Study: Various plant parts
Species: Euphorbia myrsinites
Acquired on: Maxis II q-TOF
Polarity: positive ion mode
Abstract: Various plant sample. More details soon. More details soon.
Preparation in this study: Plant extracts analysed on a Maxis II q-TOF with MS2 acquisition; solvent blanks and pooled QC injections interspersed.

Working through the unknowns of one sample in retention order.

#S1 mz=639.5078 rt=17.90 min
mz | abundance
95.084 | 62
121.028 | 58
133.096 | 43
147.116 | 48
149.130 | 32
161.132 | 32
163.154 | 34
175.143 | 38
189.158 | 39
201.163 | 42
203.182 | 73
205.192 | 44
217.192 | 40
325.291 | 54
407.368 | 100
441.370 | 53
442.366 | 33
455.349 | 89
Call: Best ion formula, uncertain: C40H67N2O4+.
Chance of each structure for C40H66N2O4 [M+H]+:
  CC(C)(C)OC(=O)N1CCN(C(=O)C23CCC(C4(C)CC4)C2C2CCC4C5(C)CCC(O)C(C)(C)C5CCC4(C)C2(C)CC3)CC1 13%
  other 87%
Assigned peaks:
  95.084: C7H11+
  121.028: C7H5O2+
  147.116: C11H15+
  175.143: C8H19N2O2+
  201.163: C15H21+
  407.368: C30H47+
  441.370: C30H49O2+
  442.366: C29H48NO2+
  455.349: C30H47O3+

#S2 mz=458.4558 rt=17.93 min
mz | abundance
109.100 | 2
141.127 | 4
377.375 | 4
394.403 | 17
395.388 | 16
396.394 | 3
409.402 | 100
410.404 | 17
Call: Candidate ion formulas, none certain: C28H60NO3+ 0.87. If right, neutral C28H59NO3, [M+H]+. If C28H60NO3+: fragment formulas: 409.402 C27H53O2+, 395.388 C26H51O2+, 394.403 C26H52NO+.

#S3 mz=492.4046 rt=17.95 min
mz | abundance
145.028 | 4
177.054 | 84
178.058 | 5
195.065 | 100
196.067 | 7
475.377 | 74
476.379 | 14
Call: [M+NH4]+ of C30H50O4; a weak lead is icosyl (E)-3-(4-hydroxy-3-methoxyphenyl)prop-2-enoate, CCCCCCCCCCCCCCCCCCCCOC(=O)C=Cc1ccc(O)c(OC)c1 or something close to it. Likely class: Cinnamic acids and derivatives.
Chance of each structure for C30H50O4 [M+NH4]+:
  icosyl (E)-3-(4-hydroxy-3-methoxyphenyl)prop-2-enoate, CCCCCCCCCCCCCCCCCCCCOC(=O)C=Cc1ccc(O)c(OC)c1 65%
  other 35%
Assigned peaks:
  145.028: C9H5O2+
  177.054: C10H9O3+
  195.065: C10H11O4+
  475.377: C30H51O4+

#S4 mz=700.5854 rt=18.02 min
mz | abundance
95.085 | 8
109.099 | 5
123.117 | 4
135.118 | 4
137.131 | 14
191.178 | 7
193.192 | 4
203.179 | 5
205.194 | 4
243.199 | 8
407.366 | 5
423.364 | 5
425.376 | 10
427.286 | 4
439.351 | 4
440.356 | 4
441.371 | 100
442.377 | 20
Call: Best ion formula, uncertain: C44H78NO5+.
Assigned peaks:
  95.085: C7H11+
  123.117: C9H15+
  137.131: C10H17+
  191.178: C14H23+
  203.179: C15H23+
  205.194: C15H25+
  407.366: C30H47+
  425.376: C30H49O+
  441.371: C30H49O2+

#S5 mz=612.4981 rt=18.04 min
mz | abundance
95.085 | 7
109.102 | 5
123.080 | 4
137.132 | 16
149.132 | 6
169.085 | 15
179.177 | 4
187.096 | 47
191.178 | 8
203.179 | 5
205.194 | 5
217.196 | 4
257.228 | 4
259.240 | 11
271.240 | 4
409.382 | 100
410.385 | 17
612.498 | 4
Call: Likely formula C39H62O4 ([M+NH4]+, ion C39H66NO4+).
Assigned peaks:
  95.085: C7H11+
  137.132: C10H17+
  169.085: C9H13O3+
  187.096: C9H15O4+
  191.178: C14H23+
  203.179: C15H23+
  205.194: C15H25+
  259.240: C19H31+
  271.240: C20H31+
  409.382: C30H49+
  612.498: C39H66NO4+ precursor

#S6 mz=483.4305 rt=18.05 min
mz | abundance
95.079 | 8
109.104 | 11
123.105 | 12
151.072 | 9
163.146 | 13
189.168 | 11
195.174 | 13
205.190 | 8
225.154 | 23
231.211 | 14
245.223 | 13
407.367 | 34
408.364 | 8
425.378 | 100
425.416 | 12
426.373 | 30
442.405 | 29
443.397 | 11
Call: Likely formula C32H54N2O ([M+H]+, ion C32H55N2O+). This scan alone may not settle the call.
Assigned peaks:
  195.174: C13H23O+
  231.211: C17H27+
  407.367: C30H47+
  425.378: C30H49O+
  426.373: C29H48NO+
  442.405: C30H52NO+
  443.397: C29H51N2O+

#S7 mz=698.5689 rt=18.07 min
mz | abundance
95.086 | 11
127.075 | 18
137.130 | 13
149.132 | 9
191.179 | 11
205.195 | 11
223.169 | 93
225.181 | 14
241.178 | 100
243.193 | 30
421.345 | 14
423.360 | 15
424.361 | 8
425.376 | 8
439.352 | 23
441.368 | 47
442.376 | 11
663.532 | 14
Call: Best ion formula, uncertain: C44H76NO5+.
Assigned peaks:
  127.075: C7H11O2+
  191.179: C14H23+
  205.195: C15H25+
  223.169: C14H23O2+
  241.178: C14H25O3+
  243.193: C14H27O3+
  421.345: C30H45O+
  423.360: C30H47O+
  425.376: C30H49O+
  441.368: C30H49O2+
  442.376: C30H50O2+•
  663.532: C44H71O4+

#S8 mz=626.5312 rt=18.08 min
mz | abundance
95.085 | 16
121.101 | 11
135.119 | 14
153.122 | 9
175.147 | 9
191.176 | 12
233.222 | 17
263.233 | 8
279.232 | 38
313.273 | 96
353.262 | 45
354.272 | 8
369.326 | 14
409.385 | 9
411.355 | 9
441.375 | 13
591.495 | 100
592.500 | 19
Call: Best ion formula, uncertain: C37H72NO6+.
Assigned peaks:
  95.085: C7H11+
  175.147: C13H19+
  279.232: C18H31O2+
  313.273: C19H37O3+
  591.495: C37H67O5+
